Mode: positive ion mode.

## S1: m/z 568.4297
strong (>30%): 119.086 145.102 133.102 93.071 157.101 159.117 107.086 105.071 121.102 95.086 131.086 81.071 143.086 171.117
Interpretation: Fragments with one fitting formula: 171.117 C13H15+, 159.117 C12H15+, 157.101 C12H13+, 145.102 C11H13+, 143.086 C11H11+, 131.086 C10H11+, 119.086 C9H11+, 107.086 C8H11+, 105.071 C8H9+, 93.071 C7H9+. It comes off at 8.0 min.

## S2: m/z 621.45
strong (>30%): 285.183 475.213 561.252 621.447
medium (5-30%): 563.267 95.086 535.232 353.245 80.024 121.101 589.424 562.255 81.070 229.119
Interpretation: Fragments with one fitting formula: 95.086 C7H11+, 81.070 C6H9+. It comes off at 8.1 min.

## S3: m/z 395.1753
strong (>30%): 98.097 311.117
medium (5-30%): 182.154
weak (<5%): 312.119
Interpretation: Fragments with one fitting formula: 98.097 C6H12N+. It comes off at 8.1 min.

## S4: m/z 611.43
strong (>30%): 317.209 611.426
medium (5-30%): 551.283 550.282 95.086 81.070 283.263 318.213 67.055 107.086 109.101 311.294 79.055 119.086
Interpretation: Fragments with one fitting formula: 119.086 C9H11+, 109.101 C8H13+, 107.086 C8H11+, 95.086 C7H11+, 81.070 C6H9+, 79.055 C6H7+, 67.055 C5H7+. It comes off at 8.1 min.

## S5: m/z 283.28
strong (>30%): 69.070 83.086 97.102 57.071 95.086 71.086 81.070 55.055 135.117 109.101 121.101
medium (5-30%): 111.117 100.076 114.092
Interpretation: Fragments with one fitting formula: 83.086 C6H11+, 81.070 C6H9+, 71.086 C5H11+, 69.070 C5H9+. It comes off at 8.1 min.

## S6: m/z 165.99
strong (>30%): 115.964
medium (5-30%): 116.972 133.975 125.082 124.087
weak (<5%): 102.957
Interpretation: Reads as inorganic or metal-containing ion. It comes off at 8.1 min.

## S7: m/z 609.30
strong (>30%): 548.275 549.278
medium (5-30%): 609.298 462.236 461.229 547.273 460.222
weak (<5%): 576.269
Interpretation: No annotation. It comes off at 8.1 min.

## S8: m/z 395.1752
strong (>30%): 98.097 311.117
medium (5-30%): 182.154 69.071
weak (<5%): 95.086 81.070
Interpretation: Fragments with one fitting formula: 98.097 C6H12N+, 69.071 C5H9+. It comes off at 8.2 min.

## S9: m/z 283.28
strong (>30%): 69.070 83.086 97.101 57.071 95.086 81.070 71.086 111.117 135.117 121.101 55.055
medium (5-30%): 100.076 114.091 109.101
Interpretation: Fragments with one fitting formula: 83.086 C6H11+, 81.070 C6H9+, 71.086 C5H11+, 69.070 C5H9+. It comes off at 8.2 min.

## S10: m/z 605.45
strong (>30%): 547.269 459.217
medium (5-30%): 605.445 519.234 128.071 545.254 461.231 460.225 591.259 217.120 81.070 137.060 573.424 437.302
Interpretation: Fragments with one fitting formula: 128.071 C6H10NO2+, 81.070 C6H9+. It comes off at 8.2 min.

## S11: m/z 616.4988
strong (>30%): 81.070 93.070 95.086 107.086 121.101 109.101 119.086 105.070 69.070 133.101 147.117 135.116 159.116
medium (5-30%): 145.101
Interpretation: Ion formula probably C39H67O5+. The selected precursor is its M+1 isotope peak. It comes off at 8.2 min.

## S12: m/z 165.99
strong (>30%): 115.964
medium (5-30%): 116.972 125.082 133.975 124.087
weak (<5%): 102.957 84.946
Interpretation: Reads as inorganic or metal-containing ion. It comes off at 8.2 min.

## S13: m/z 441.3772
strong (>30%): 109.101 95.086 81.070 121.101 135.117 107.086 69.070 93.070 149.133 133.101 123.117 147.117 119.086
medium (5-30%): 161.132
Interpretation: Fragments with one fitting formula: 149.133 C11H17+, 147.117 C11H15+, 123.117 C9H15+, 119.086 C9H11+, 109.101 C8H13+, 107.086 C8H11+, 95.086 C7H11+, 93.070 C7H9+, 81.070 C6H9+, 69.070 C5H9+. It comes off at 8.2 min.

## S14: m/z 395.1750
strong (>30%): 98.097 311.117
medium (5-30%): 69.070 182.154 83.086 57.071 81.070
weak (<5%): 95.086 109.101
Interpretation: Fragments with one fitting formula: 98.097 C6H12N+, 83.086 C6H11+, 81.070 C6H9+, 69.070 C5H9+. It comes off at 8.2 min.

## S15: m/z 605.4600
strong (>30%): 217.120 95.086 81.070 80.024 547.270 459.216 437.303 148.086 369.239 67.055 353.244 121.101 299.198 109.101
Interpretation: Fragments with one fitting formula: 109.101 C8H13+, 95.086 C7H11+, 81.070 C6H9+. It comes off at 8.2 min.

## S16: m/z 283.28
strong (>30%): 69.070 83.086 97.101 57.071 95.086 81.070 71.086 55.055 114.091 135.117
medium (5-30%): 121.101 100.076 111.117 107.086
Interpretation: Fragments with one fitting formula: 83.086 C6H11+, 81.070 C6H9+, 71.086 C5H11+, 69.070 C5H9+. It comes off at 8.2 min.

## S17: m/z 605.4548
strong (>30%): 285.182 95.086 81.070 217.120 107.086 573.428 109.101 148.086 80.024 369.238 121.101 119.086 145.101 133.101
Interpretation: Fragments with one fitting formula: 145.101 C11H13+, 119.086 C9H11+, 109.101 C8H13+, 107.086 C8H11+, 95.086 C7H11+, 81.070 C6H9+. It comes off at 8.3 min.

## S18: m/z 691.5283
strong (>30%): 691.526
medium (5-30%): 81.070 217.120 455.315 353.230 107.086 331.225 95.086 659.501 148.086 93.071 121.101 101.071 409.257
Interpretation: Fragments with one fitting formula: 107.086 C8H11+, 101.071 C4H9N2O+, 95.086 C7H11+, 81.070 C6H9+. It comes off at 8.4 min.

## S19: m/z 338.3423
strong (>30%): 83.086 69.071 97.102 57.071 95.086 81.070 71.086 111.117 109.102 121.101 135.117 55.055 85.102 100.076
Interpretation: Fragments with one fitting formula: 111.117 C8H15+, 109.102 C8H13+, 100.076 C5H10NO+, 97.102 C7H13+, 95.086 C7H11+, 85.102 C6H13+, 83.086 C6H11+, 81.070 C6H9+. It comes off at 8.4 min.

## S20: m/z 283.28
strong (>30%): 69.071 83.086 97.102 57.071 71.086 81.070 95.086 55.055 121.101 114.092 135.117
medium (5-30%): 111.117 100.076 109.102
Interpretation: Fragments with one fitting formula: 83.086 C6H11+, 81.070 C6H9+, 71.086 C5H11+. It comes off at 8.4 min.

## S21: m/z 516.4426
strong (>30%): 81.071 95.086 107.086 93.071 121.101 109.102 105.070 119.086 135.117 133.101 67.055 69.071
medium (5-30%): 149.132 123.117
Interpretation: Fragments with one fitting formula: 123.117 C9H15+, 119.086 C9H11+, 109.102 C8H13+, 107.086 C8H11+, 105.070 C8H9+, 95.086 C7H11+, 93.071 C7H9+, 67.055 C5H7+. It comes off at 8.4 min.

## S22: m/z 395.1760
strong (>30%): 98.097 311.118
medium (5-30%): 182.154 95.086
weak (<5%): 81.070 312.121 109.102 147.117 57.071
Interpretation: Fragments with one fitting formula: 98.097 C6H12N+, 95.086 C7H11+. It comes off at 8.4 min.

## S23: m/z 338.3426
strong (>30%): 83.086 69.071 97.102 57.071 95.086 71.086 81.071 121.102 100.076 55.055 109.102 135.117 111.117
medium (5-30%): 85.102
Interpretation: Fragments with one fitting formula: 111.117 C8H15+, 109.102 C8H13+, 100.076 C5H10NO+, 97.102 C7H13+, 95.086 C7H11+, 83.086 C6H11+, 81.071 C6H9+. It comes off at 8.4 min.

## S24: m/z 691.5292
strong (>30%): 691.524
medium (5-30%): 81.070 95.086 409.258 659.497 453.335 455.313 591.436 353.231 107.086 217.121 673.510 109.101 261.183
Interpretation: Fragments with one fitting formula: 109.101 C8H13+, 107.086 C8H11+, 81.070 C6H9+. It comes off at 8.4 min.

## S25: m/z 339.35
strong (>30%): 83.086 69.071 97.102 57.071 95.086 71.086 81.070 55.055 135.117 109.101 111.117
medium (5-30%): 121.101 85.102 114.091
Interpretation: Fragments with one fitting formula: 114.091 C6H12NO+, 111.117 C8H15+, 109.101 C8H13+, 97.102 C7H13+, 95.086 C7H11+, 85.102 C6H13+, 83.086 C6H11+, 81.070 C6H9+, 71.086 C5H11+, 69.071 C5H9+. It comes off at 8.4 min.

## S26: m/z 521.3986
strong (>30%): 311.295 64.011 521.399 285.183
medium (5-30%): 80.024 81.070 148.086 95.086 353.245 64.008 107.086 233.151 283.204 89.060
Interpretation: Fragments with one fitting formula: 107.086 C8H11+, 95.086 C7H11+, 89.060 C4H9O2+, 81.070 C6H9+. It comes off at 8.5 min.

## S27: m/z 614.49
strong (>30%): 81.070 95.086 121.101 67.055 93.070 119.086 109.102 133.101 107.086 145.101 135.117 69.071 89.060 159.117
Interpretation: Fragments with one fitting formula: 159.117 C12H15+, 145.101 C11H13+, 119.086 C9H11+, 109.102 C8H13+, 107.086 C8H11+, 95.086 C7H11+, 93.070 C7H9+, 89.060 C4H9O2+, 81.070 C6H9+. Possible markers: 89.060 (polyethylene glycol unit). It comes off at 8.5 min.

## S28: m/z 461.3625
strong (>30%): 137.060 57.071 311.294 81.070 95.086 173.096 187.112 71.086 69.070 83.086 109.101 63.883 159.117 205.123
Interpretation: Fragments with one fitting formula: 159.117 C12H15+, 109.101 C8H13+, 95.086 C7H11+, 83.086 C6H11+, 81.070 C6H9+, 71.086 C5H11+, 69.070 C5H9+. It comes off at 8.5 min.

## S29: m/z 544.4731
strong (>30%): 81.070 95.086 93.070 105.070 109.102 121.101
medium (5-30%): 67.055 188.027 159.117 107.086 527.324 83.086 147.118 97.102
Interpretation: Fragments with one fitting formula: 159.117 C12H15+, 109.102 C8H13+, 107.086 C8H11+, 105.070 C8H9+, 97.102 C7H13+, 95.086 C7H11+, 93.070 C7H9+, 83.086 C6H11+, 81.070 C6H9+. It comes off at 8.5 min.

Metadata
Sample origin: Euphorbiaceae
MS platform: Q-Exactive Plus
Preparation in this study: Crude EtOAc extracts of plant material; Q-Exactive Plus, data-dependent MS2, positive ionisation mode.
Method: Q-Exactive Plus, ddMS2, positive mode
Material: plant crude extract
Extract: ethyl acetate
Setting: New Caledonia
Data set: New Caledonian Euphorbiaceae part1
Accession: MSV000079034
